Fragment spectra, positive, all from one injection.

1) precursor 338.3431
- 81.0692 (152)
- 83.0867 (207) (C6H11+)
- 95.0852 (126) (C7H11+)
- 97.0659 (95) (C6H9O+)
- 97.1014 (262) (C7H13+)
- 100.0768 (69) (C5H10NO+)
- 107.0854 (73) (C8H11+)
- 109.1027 (109)
- 111.0835 (86)
- 111.1157 (133)
- 114.0910 (126) (C6H12NO+)
- 121.1020 (94) (C9H13+)
- 123.1153 (54)
- 125.0969 (87) (C8H13O+)
- 135.1174 (118) (C10H15+)
- 139.1471 (51)
- 142.1235 (76) (C8H16NO+)
- 153.1289 (77) (C10H17O+)
- 170.1549 (65) (C10H20NO+)
- 181.1569 (51)
- 205.1930 (57)
- 212.2034 (54)
- 240.2367 (76)
- 282.2823 (72)
- 303.3070 (250) (C22H39+ (H2O + NH3 lost))
- 304.3106 (102)
- 321.3193 (438)
- 338.3442 (999) (C22H44NO+ precursor)
Annotation?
The ion is C22H44NO+. Observed at 488 s.

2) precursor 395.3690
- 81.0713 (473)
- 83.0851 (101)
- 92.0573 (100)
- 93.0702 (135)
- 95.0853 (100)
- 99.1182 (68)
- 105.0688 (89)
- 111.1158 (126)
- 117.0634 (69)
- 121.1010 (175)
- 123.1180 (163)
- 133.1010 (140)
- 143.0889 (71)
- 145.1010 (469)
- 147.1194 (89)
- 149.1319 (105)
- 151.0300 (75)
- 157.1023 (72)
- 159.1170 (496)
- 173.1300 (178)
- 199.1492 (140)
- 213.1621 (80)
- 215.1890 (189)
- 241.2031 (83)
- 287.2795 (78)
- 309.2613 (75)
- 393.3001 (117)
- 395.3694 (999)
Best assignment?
The ion is C29H47+. Observed at 489 s.

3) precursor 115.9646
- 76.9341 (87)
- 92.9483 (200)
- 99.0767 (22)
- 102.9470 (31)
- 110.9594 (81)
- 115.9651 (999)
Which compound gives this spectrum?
Reads as inorganic or metal-containing ion. Observed at 491 s.

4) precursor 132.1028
- 86.0743 (43)
- 86.0966 (999) (C5H12N+ (CH2O2 lost))
- 87.0996 (42)
- 88.0045 (62)
- 88.9885 (25)
- 92.9043 (56)
- 97.0118 (88)
- 98.0076 (33)
- 99.8875 (35)
- 101.0113 (71)
- 106.0146 (108)
- 107.0162 (32)
- 109.0184 (36)
- 111.1146 (24)
- 112.9690 (25)
- 115.9640 (95)
- 116.9689 (31)
- 117.9590 (24)
- 132.1008 (190)
Which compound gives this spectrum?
Tentatively Leucine, CC(C)CC(N)C(=O)O or a related isomer (C6H13NO2, [M+H]+). Likely class: Carboxylic acids and derivatives. This scan alone may not settle the call. Observed at 493 s.
Possible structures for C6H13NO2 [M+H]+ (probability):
Leucine, CC(C)CC(N)C(=O)O: 55%
Isoleucine, CCC(C)C(N)C(=O)O: 10%
none of these: 35%

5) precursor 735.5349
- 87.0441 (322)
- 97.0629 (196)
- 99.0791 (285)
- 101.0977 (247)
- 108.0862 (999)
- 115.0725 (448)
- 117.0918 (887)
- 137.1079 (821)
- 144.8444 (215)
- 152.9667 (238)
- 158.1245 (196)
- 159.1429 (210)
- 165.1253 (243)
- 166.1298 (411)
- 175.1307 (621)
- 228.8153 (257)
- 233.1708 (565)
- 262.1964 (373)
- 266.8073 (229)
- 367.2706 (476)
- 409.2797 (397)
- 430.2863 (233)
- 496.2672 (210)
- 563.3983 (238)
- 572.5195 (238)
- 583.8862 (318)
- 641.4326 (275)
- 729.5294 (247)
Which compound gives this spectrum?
By mass alone: 137.1079 C8H13N2+, 117.0918 C6H13O2+, 87.0441 C4H7O2+. Observed at 494 s.

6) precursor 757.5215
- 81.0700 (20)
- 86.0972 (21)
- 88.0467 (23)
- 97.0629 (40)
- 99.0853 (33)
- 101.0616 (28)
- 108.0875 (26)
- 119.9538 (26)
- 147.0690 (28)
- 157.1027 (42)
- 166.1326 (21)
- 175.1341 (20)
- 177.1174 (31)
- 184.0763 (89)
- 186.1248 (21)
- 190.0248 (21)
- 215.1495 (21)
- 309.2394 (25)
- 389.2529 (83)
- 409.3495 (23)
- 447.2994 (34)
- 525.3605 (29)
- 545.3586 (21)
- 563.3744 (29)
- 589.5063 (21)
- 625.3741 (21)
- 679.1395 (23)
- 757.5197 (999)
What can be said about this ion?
By mass alone: 157.1027 C12H13+, 86.0972 C5H12N+, 81.0700 C6H9+. Observed at 496 s.

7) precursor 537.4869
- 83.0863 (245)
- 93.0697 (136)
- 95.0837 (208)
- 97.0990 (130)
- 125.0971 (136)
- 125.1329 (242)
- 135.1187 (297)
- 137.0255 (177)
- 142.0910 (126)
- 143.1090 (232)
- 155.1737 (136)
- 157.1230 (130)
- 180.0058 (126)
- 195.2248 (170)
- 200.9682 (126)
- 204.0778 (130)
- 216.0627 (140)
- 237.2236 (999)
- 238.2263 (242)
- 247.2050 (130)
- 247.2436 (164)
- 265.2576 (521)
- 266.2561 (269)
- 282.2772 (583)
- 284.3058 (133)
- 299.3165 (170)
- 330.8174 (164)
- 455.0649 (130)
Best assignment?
Best ion formula, uncertain: C34H65O4+. This scan alone may not settle the call. Some main peaks are unassigned, so the spectrum may be mixed. Observed at 498 s.

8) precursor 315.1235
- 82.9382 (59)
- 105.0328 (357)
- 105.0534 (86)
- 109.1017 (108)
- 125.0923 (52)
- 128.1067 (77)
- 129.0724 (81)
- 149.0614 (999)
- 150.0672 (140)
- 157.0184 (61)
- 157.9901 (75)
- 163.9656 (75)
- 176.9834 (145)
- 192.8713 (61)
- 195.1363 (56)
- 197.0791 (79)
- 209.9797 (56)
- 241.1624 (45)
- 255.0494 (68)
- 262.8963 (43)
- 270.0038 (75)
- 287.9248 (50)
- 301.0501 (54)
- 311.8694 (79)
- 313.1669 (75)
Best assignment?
Best ion formula, uncertain: C18H19O5+. Some main peaks are unassigned, so the spectrum may be mixed. Observed at 500 s.

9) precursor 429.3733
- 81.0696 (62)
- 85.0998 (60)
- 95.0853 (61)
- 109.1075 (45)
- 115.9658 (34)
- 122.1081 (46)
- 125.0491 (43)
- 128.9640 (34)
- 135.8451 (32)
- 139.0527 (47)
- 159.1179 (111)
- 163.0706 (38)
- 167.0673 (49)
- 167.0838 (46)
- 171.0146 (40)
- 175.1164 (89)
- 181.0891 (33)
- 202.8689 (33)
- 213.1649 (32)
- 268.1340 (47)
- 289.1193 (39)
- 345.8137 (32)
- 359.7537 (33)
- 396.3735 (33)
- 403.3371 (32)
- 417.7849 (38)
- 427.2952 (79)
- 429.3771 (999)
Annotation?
Best ion formula, uncertain: C29H49O2+. Observed at 501 s.

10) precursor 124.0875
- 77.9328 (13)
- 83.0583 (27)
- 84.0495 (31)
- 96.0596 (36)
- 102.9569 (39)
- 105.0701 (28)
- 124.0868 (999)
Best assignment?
Best ion formula, uncertain: C6H10N3+. Observed at 502 s.

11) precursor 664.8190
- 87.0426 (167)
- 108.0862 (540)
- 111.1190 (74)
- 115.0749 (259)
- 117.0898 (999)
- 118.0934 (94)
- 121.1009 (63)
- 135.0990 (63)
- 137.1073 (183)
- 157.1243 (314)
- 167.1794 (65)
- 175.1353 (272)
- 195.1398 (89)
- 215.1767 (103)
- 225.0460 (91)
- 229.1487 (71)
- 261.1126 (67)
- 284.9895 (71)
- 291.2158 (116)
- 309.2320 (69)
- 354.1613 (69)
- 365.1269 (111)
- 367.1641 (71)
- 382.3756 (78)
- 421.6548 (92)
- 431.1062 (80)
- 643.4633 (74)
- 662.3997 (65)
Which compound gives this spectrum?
By mass alone: 167.1794 C12H23+, 137.1073 C8H13N2+, 121.1009 C9H13+. Observed at 502 s.

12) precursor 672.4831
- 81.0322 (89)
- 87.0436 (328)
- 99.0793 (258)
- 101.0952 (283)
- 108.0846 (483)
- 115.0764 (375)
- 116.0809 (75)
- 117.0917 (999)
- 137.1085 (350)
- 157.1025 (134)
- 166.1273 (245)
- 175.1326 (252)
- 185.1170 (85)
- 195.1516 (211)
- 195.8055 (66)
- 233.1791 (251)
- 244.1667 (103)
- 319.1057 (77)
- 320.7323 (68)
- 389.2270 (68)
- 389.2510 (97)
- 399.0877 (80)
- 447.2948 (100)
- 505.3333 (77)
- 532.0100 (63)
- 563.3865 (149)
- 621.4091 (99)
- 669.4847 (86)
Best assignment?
By mass alone: 157.1025 C12H13+, 137.1085 C8H13N2+, 117.0917 C6H13O2+, 115.0764 C6H11O2+, 87.0436 C4H7O2+. Observed at 504 s.

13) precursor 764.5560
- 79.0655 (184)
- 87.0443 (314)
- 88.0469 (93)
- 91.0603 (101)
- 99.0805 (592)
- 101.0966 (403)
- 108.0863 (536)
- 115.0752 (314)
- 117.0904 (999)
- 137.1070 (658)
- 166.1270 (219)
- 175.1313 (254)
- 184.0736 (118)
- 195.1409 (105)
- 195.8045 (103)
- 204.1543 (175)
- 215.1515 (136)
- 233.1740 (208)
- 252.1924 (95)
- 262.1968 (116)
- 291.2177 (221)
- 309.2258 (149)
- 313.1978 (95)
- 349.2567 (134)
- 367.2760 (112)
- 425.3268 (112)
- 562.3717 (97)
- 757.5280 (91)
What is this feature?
By mass alone: 137.1070 C8H13N2+, 101.0966 C6H13O+, 87.0443 C4H7O2+. Observed at 506 s.

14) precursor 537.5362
- 85.1033 (12)
- 97.1030 (19)
- 109.1023 (24)
- 119.9601 (14)
- 162.9956 (13)
- 175.0733 (14)
- 203.0954 (13)
- 219.2200 (13)
- 232.1084 (13)
- 237.2203 (31)
- 252.2830 (13)
- 254.2483 (27)
- 256.2719 (12)
- 265.2552 (19)
- 267.1068 (13)
- 271.2726 (24)
- 281.2976 (310) (C18H37N2+)
- 282.2804 (999) (C18H36NO+)
- 283.2842 (180)
- 284.2845 (32)
- 299.3089 (507)
- 300.3096 (77)
- 310.3124 (25)
- 327.3411 (21)
- 444.7454 (12)
- 519.5249 (14)
- 535.4955 (14)
- 537.5396 (205) (C34H69N2O2+ precursor)
Annotation?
Tentatively N-[2-(hexadecanoylamino)ethyl]hexadecanamide, CCCCCCCCCCCCCCCC(=O)NCCNC(=O)CCCCCCCCCCCCCCC or a related isomer (C34H68N2O2, [M+H]+). Likely class: Fatty Acyls. This scan alone may not settle the call. Observed at 512 s.
Possible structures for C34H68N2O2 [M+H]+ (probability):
N-[2-(hexadecanoylamino)ethyl]hexadecanamide, CCCCCCCCCCCCCCCC(=O)NCCNC(=O)CCCCCCCCCCCCCCC: 61%
none of these: 39%

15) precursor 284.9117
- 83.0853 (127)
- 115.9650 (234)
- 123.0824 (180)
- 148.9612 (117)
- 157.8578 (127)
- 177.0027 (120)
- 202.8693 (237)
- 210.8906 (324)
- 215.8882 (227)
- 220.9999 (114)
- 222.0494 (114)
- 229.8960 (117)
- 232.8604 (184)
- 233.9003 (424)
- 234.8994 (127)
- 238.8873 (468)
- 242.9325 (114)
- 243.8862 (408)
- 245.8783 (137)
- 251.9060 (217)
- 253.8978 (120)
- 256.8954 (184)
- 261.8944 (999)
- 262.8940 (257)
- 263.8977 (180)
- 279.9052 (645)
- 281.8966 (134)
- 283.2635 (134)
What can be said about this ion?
Reads as inorganic or metal-containing ion. Observed at 513 s.

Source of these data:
Organism or sample type: Homo sapiens
Mass spectrometer: maXis
Preparation in this study: Stool extracted with ethanol/methanol, diluted 2x, injected in 50% MeOH. Bruker maXis Impact, C18 reversed-phase UHPLC, positive-mode LC-MS/MS.
Sample metadata: clinical group: vaginal birth; extract: 90% EtOH; treatment: antibiotic use within <1 month; material: stool
Project: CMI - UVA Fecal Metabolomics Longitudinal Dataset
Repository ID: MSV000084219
